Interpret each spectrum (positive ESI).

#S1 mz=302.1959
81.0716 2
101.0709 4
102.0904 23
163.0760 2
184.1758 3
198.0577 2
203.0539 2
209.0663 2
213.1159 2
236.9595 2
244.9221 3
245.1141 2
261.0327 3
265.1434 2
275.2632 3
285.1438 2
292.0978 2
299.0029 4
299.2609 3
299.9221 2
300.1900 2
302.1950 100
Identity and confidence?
Best ion formula, uncertain: C15H28NO5+. This scan alone may not settle the call. RT 48 s.

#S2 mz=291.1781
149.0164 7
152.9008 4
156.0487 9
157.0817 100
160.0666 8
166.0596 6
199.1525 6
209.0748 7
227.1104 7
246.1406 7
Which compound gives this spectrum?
Best ion formula, uncertain: C12H28NaO6+. This ion alone may not settle the call. Some main peaks are unassigned, so the spectrum may be mixed. RT 51 s.

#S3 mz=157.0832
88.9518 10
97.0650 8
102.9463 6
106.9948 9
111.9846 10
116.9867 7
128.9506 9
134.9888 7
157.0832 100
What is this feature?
Best ion formula, uncertain: C6H14NaO3+. This ion alone may not settle the call. RT 53 s.

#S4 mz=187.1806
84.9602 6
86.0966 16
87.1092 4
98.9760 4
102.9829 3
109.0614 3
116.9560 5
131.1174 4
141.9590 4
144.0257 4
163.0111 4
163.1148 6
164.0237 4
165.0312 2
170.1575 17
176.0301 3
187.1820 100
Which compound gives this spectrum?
Ion formula C10H23N2O+; adduct and structure open. This scan alone may not settle the call. RT 62 s.

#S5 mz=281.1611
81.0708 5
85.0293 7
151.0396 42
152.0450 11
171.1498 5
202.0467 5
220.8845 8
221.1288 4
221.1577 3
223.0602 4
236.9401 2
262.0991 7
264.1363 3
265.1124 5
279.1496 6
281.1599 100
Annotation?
Ion C13H21N4O3+, likely [M+H]+ of C13H20N4O3; structure open. This scan alone may not settle the call. (p = 0.92). RT 76 s.
Annotated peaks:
- 81.0708 C6H9+
- 85.0293 C4H5O2+
- 151.0396 C8H7O3+
- 171.1498 C9H19N2O+
- 221.1288 C12H17N2O2+ loss of CH4N2O
- 281.1599 C13H21N4O3+ precursor

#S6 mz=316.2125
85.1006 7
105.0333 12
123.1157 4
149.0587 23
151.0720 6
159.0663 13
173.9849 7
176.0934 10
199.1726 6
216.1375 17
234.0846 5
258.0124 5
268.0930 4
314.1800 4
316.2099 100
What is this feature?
Tentatively COC(=O)CCC(=O)OCCN1C(C)(C)CC(O)CC1(C)C (C16H29NO5, [M+H]+). This scan alone may not settle the call. (p = 0.53). RT 88 s.
Annotated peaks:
- 85.1006 C6H13+
- 105.0333 C7H5O+
- 149.0587 C9H9O2+
- 159.0663 C7H11O4+
- 216.1375 C14H18NO+
- 316.2099 C16H30NO5+ precursor
Candidates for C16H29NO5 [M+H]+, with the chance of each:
- COC(=O)CCC(=O)OCCN1C(C)(C)CC(O)CC1(C)C (0.53)
- other (0.47)

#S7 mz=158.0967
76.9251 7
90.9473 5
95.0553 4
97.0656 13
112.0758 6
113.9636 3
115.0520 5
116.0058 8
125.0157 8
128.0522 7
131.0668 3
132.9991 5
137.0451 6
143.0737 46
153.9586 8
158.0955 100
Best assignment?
Best ion formula, uncertain: C11H12N+. May be an in-source fragment. RT 107 s.

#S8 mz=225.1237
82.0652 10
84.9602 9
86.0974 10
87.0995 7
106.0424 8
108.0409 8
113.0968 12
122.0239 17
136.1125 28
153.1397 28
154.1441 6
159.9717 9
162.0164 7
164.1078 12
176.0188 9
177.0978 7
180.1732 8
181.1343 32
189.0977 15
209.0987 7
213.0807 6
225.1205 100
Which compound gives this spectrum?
Mass differences fit CO2 to 181.1343. By mass alone: 164.1078 C10H14NO+, 153.1397 C9H17N2+, 136.1125 C9H14N+, 113.0968 C7H13O+, 86.0974 C5H12N+, 82.0652 C5H8N+. Possible markers: 86.0974 (leucine or isoleucine immonium). Formula candidates: C11H17N2O3+, score 0.35. RT 130 s.

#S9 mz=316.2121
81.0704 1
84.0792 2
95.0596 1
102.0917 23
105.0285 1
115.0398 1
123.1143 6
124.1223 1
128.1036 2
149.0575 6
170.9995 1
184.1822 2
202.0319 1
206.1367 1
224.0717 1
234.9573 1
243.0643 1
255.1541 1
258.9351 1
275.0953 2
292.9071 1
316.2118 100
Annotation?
Ion C16H30NO5+, likely [M+H]+ of C16H29NO5; structure open. This scan alone may not settle the call. (p = 0.85). RT 131 s.
Annotated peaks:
- 81.0704 C6H9+
- 102.0917 C5H12NO+
- 115.0398 C5H7O3+
- 316.2118 C16H30NO5+ precursor
Candidates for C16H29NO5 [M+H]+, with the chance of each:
- COC(=O)CCC(=O)OCCN1C(C)(C)CC(O)CC1(C)C (0.09)
- CC1(C)CC(OC(=O)CCCC(=O)O)CC(C)(C)N1CCO (in silico) (0.03)
- other (0.88)

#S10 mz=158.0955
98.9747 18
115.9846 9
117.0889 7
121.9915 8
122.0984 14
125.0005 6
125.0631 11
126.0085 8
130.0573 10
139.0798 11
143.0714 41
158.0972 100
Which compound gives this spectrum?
Best ion formula, uncertain: C11H12N+. May be an in-source fragment. RT 133 s.

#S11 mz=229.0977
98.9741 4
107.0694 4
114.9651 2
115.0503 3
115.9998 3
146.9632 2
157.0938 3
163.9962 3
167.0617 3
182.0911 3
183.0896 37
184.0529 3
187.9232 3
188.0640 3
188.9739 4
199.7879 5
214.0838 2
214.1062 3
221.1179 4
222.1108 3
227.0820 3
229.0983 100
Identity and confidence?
Ion formula C13H13N2O2+; adduct and structure open. This scan alone may not settle the call. RT 136 s.

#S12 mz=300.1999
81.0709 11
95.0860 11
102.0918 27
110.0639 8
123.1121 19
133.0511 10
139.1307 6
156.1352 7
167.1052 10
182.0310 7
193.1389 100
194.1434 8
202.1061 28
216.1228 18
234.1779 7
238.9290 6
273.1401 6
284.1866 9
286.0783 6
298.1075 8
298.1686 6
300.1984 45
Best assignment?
Best ion formula, uncertain: C12H30NO7+. The call may need more than this one scan. RT 146 s.

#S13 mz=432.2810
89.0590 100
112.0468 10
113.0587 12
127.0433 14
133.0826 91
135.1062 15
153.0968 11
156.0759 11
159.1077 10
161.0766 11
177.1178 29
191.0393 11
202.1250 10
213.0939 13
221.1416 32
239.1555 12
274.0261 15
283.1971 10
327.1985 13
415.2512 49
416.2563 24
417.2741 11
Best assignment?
Best ion formula, uncertain: C18H42NO10+. This scan alone may not settle the call. Some main peaks are unassigned, so the spectrum may be mixed. RT 147 s.

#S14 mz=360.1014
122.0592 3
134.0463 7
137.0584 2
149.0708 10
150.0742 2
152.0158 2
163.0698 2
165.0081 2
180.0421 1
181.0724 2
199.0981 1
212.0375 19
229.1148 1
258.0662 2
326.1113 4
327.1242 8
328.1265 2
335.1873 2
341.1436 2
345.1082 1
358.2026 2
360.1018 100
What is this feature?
Likely Omeprazole sulfide 5-carboxylic acid, COc1ccc2nc(SCc3ncc(C(=O)O)c(OC)c3C)[nH]c2c1 (C17H17N3O4S, [M+H]+). Class: Benzimidazoles. (p = 0.74). RT 151 s.
Annotated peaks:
- 122.0592 C7H8NO+
- 149.0708 C8H9N2O+ (piece *c1nc2ccc(OC)cc2[nH]1)
- 152.0158 C7H6NOS+
- 181.0724 C9H11NO3+•
- 212.0375 C9H10NO3S+ (piece *SCc1ncc(C(=O)O)c(OC)c1C)
- 326.1113 C17H16N3O4+ loss of H2S
- 360.1018 C17H18N3O4S+ precursor
Candidates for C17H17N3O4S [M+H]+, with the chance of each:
- Omeprazole sulfide 5-carboxylic acid, COc1ccc2nc(SCc3ncc(C(=O)O)c(OC)c3C)[nH]c2c1 (0.74)
- COC(=O)c1c[nH]c(CSc2nc3ccc(OC)cc3[nH]2)c(C)c1=O (in silico) (0.03)
- other (0.23)

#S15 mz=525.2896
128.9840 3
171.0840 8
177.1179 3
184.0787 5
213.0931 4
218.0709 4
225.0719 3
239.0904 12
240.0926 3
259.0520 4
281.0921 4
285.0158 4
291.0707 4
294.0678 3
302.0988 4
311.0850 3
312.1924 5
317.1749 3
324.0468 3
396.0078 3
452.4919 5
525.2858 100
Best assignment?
Ion formula C22H46NaO12+; adduct and structure open. This ion alone may not settle the call. RT 152 s.

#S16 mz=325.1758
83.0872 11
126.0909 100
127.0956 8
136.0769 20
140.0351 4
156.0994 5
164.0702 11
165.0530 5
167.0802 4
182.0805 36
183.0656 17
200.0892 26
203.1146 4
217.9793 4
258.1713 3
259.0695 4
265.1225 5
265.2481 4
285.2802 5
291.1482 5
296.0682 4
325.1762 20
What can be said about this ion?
Ion C16H25N2O5+, likely [M+H]+ of C16H24N2O5; structure open. This scan alone may not settle the call. (p = 0.71). RT 154 s.
Annotated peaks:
- 126.0909 C7H12NO+
- 164.0702 C9H10NO2+
- 182.0805 C9H12NO3+
- 183.0656 C9H11O4+
- 325.1762 C16H25N2O5+ precursor

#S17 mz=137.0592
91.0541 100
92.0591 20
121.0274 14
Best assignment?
Ion C8H9O2+, likely [M+H]+ of C8H8O2; structure open. (p = 0.83). RT 157 s.
Annotated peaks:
- 91.0541 C7H7+ loss of CH2O2
- 121.0274 C7H5O2+ loss of CH4
Candidates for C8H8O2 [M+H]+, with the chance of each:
- Phenylacetic acid, O=C(O)Cc1ccccc1 (0.27)
- other (0.73)

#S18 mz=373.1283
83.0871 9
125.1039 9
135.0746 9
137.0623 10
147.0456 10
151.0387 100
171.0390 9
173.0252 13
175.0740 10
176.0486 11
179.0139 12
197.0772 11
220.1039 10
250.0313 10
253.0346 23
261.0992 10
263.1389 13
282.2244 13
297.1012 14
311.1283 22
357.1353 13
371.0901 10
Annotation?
Ion C20H21O7+, likely [M+H]+ of C20H20O7; structure open. (p = 0.77). RT 157 s.
Annotated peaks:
- 151.0387 C8H7O3+
- 253.0346 C11H9O7+
- 311.1283 C19H19O4+ loss of CH2O3

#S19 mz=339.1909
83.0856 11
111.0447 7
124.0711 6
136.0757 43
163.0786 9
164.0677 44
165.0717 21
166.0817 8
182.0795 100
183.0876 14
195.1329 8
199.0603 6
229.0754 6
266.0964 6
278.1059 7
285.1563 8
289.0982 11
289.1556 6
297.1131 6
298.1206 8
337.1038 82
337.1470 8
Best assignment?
Best ion formula, uncertain: C17H27N2O5+. This scan alone may not settle the call. RT 163 s.

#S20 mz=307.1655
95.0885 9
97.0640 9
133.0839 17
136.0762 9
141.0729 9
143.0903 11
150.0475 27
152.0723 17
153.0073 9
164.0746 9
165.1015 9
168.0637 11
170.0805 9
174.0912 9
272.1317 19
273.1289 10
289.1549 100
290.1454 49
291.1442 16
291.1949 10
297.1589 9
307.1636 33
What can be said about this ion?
Ion C16H23N2O4+, likely [M+H]+ of C16H22N2O4; structure open. RT 165 s.

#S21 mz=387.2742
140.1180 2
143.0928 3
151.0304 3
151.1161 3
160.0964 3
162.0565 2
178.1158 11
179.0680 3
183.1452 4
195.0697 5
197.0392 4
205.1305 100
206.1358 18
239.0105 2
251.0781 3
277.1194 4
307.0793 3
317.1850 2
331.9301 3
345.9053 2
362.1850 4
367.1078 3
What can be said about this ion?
Best ion formula, uncertain: C20H36N4NaO2+. This scan alone may not settle the call. (p = 0.76). RT 168 s.
Annotated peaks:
- 205.1305 C10H18N2NaO+

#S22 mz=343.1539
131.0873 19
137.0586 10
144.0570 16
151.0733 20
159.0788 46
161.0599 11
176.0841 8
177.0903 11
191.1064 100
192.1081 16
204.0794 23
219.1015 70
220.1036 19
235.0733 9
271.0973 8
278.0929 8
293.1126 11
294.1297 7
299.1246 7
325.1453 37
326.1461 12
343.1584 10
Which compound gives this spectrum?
Ion formula C20H23O5+; adduct and structure open. (p = 1.00). RT 172 s.
Annotated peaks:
- 144.0570 C10H8O+•
- 161.0599 C10H9O2+
- 177.0903 C11H13O2+
- 191.1064 C12H15O2+
- 204.0794 C12H12O3+•
- 219.1015 C13H15O3+
- 271.0973 C16H15O4+ loss of C4H8O
- 325.1453 C20H21O4+ loss of H2O
Candidates, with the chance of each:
- 2,5-bis(4-hydroxy-3-methoxyphenyl)-3,4-dimethyloxolan-3-ol, COc1cc(C2OC(c3ccc(O)c(OC)c3)C(C)(O)C2C)ccc1O as [M+H-H2O]+ (0.21)
- C=C1C(c2ccc(O)c(OC)c2)OC(c2ccc(O)c(OC)c2)C1C as [M+H]+ (0.08)
- other (0.71)
